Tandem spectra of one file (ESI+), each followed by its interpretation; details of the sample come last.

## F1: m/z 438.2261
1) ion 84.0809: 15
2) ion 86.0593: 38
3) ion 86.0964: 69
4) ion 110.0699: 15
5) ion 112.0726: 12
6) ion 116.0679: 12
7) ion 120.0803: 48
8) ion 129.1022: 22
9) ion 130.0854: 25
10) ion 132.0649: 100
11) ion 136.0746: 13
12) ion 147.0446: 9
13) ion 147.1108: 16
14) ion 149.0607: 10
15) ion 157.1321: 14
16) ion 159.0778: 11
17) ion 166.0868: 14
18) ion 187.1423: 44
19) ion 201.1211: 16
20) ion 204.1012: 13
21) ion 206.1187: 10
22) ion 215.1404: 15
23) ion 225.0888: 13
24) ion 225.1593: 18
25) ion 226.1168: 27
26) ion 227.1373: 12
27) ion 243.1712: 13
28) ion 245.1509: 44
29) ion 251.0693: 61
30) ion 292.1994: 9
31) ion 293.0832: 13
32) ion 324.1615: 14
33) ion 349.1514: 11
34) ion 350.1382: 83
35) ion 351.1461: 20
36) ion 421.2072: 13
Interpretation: By mass alone: 147.1108 C6H15N2O2+, 132.0649 C5H10NO3+, 120.0803 C8H10N+, 86.0964 C5H12N+, 86.0593 C4H8NO+, 84.0809 C5H10N+. Often a marker: 120.0803 (phenylalanine immonium), 86.0964 (leucine or isoleucine immonium); isomers are possible. Retention 3.4 min.

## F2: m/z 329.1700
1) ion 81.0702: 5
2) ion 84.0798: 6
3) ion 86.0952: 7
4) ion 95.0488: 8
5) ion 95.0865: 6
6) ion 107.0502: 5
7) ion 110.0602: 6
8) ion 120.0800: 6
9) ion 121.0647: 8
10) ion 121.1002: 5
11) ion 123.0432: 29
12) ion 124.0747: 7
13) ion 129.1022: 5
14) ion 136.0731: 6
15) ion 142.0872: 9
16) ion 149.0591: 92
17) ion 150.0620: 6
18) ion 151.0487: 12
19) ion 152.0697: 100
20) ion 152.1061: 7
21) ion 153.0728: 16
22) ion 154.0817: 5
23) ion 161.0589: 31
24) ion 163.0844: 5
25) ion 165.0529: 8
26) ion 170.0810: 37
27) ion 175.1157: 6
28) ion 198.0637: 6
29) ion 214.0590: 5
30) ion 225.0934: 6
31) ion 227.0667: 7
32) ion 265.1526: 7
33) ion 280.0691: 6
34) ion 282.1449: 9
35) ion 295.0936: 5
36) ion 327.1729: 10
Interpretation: By mass alone: 142.0872 C7H12NO2+, 95.0865 C7H11+, 86.0952 C5H12N+, 84.0798 C5H10N+, 81.0702 C6H9+. Candidate ion formulas, none certain: C15H25N2O6+ 0.24. Retention 3.4 min.

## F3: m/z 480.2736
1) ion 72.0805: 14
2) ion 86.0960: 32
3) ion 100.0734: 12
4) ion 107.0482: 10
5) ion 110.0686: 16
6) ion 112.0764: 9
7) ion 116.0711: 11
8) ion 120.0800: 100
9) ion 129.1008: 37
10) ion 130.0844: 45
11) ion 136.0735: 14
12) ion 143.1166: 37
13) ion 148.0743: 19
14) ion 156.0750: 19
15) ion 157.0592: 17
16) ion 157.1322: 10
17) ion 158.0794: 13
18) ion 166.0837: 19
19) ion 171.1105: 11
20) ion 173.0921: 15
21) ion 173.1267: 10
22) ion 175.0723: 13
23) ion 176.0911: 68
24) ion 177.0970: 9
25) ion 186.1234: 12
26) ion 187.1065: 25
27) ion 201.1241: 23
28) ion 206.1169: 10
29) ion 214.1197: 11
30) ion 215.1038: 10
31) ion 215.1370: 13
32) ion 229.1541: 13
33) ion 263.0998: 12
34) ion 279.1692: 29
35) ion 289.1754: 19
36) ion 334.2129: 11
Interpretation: Neutral losses: C6H10O4 to 334.2129. By mass alone: 116.0711 C5H10NO2+, 112.0764 C6H10NO+, 86.0960 C5H12N+, 72.0805 C4H10N+. Often a marker: 86.0960 (leucine or isoleucine immonium); isomers are possible. Retention 3.4 min.

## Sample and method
Organism: Mus musculus
Instrument: maXis
Preparation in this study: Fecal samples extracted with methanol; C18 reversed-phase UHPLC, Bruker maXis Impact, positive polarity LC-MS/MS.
Study design: Fecal metabolomics of mice to study how APE1 protects the digestive tract from DNA damage initiated by bacterial infection. Mouse groups (wild type, heterozygous, and other genotypes) were sampled at several weeks.
Extract: methanol
Material: feces
Method: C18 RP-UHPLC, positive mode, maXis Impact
Project: SEED Mouse Fecal
Keywords: mouse, fecal, SEED
MassIVE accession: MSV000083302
